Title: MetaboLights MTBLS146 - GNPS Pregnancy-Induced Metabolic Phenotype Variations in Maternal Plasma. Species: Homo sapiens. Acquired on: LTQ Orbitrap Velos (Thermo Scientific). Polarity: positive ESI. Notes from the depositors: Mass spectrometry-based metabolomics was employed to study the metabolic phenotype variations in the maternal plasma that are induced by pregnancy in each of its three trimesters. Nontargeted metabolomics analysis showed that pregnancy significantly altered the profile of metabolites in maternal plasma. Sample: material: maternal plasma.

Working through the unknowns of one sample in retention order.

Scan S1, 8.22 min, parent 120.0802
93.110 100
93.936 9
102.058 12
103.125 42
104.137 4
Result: Ion formula probably C8H10N+. This scan alone may not settle the call. Some main peaks are unassigned, so the spectrum may be mixed.

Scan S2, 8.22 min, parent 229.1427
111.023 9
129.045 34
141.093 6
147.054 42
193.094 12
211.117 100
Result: Composition C12H21O4+; not identified further. This scan alone may not settle the call. Some main peaks are unassigned, so the spectrum may be mixed.

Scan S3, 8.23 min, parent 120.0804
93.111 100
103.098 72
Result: Ion formula probably C8H10N+. This scan alone may not settle the call. Some main peaks are unassigned, so the spectrum may be mixed.

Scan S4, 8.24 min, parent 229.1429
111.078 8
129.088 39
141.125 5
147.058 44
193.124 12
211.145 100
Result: Ion formula probably C12H21O4+. This scan alone may not settle the call. Some main peaks are unassigned, so the spectrum may be mixed.

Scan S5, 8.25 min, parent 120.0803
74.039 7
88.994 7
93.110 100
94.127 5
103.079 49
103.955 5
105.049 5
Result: Ion formula probably C8H10N+. This scan alone may not settle the call. Some main peaks are unassigned, so the spectrum may be mixed.

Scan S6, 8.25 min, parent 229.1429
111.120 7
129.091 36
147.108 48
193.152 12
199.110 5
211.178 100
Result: Ion formula probably C12H21O4+. This scan alone may not settle the call. Some main peaks are unassigned, so the spectrum may be mixed.

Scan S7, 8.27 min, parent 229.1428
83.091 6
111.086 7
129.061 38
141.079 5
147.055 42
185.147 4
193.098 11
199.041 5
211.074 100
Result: Composition C12H21O4+; not identified further. This scan alone may not settle the call. Some main peaks are unassigned, so the spectrum may be mixed.

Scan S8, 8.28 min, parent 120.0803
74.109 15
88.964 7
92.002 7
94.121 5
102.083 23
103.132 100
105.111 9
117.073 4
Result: Ion formula probably C8H10N+. This scan alone may not settle the call. Some main peaks are unassigned, so the spectrum may be mixed.
